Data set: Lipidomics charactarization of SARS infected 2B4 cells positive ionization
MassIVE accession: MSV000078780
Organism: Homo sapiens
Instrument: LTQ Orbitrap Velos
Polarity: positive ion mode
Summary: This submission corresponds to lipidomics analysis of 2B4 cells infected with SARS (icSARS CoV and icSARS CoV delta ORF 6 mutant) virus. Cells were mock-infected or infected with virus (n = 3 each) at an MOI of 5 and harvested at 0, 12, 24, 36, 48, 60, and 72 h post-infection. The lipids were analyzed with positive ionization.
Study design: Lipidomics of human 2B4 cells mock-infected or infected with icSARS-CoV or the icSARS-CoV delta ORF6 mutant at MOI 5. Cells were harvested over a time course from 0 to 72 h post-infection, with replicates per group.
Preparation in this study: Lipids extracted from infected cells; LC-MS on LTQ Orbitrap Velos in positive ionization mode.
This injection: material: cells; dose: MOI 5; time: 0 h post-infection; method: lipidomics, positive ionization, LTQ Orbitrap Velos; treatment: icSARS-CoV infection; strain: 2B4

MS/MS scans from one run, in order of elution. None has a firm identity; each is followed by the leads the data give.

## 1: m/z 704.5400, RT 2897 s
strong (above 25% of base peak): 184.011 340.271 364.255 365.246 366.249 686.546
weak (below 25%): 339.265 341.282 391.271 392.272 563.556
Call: Best ion formula, uncertain: C42H74NO7+. A better scan would help confirm this.

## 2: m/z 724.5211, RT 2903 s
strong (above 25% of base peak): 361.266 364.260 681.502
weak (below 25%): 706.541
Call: Likely formula C41H74NO7P ([M+H]+, ion C41H75NO7P+). A better scan would help confirm this. Estimated probability 0.73.
Fragment ions: 364.260 C18H39NO4P+

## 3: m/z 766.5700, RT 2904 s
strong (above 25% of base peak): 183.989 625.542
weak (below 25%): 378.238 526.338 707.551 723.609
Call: Best ion formula, uncertain: C44H81NO7P+. Estimated probability 0.77.
Fragment ions: 378.238 C18H37NO5P+

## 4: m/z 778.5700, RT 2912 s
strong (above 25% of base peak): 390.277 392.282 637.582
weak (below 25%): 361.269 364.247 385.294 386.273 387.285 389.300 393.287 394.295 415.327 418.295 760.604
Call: Best ion formula, uncertain: C45H81NO7P+. Estimated probability 0.79.
Fragment ions: 418.295 C25H40NO4+; 393.287 C23H39NO4+•; 390.277 C27H36NO+; 364.247 C21H34NO4+

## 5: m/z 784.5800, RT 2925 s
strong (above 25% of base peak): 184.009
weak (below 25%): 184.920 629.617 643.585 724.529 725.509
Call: Ion formula C44H83NO8P+; adduct and structure open.

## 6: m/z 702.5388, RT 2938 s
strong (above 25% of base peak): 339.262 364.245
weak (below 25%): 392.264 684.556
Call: Ion formula C39H77NO7P+; adduct and structure open. A better scan would help confirm this. Estimated probability 0.97.
Fragment ions: 364.245 C21H34NO4+

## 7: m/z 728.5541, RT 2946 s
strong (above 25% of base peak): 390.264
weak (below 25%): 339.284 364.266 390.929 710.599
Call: Best ion formula, uncertain: C41H79NO7P+. A better scan would help confirm this.

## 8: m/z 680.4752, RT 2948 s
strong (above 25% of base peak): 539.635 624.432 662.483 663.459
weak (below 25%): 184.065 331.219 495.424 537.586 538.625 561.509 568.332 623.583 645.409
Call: Best ion formula, uncertain: C42H67NO4P+. This ion alone may not settle the call.

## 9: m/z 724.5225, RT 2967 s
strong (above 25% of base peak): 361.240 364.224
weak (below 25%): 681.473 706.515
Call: Best ion formula, uncertain: C41H75NO7P+. A better scan would help confirm this. Estimated probability 0.81.
Fragment ions: 706.515 C41H73NO6P+ (loss of H2O); 364.224 C24H30NO2+

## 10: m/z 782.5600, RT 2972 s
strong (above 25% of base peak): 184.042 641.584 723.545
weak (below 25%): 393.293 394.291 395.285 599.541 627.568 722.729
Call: Best ion formula, uncertain: C42H82NNaO8P+. A better scan would help confirm this. Estimated probability 0.69.
Fragment ions: 394.291 C21H41NNaO4+

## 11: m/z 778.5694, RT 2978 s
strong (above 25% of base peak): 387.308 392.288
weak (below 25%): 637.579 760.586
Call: Best ion formula, uncertain: C45H81NO7P+. A better scan would help confirm this.

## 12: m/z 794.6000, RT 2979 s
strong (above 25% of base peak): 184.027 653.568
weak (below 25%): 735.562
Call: Best ion formula, uncertain: C46H85NO7P+. A better scan would help confirm this.

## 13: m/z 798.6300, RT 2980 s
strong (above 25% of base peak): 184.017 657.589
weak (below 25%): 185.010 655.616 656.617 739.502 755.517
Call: Best ion formula, uncertain: C46H89NO7P+. A better scan would help confirm this.

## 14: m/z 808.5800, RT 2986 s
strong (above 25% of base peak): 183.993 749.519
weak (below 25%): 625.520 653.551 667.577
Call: Best ion formula, uncertain: C46H83NO8P+. A better scan would help confirm this.

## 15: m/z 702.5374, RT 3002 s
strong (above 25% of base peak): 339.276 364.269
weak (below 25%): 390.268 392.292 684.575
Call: Best ion formula, uncertain: C39H77NO7P+.
